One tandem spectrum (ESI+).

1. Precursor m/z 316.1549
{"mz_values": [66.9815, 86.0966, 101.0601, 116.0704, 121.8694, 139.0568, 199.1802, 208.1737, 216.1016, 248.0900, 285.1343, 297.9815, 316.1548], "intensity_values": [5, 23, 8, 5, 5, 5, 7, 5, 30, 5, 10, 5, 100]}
By mass alone: 116.0704 C5H10NO2+, 101.0601 C5H9O2+, 86.0966 C5H12N+. Possible markers: 86.0966 (leucine or isoleucine immonium). Retention 73 s.

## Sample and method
Organism: Homo sapiens
MS platform: Q Exactive
Treatment: Rox diet
Time: 14 days after diet start
Material: feces
Clinical group: rheumatoid arthritis
Data set: Pilot Data - Human Rheumatoid arthritis
Keywords: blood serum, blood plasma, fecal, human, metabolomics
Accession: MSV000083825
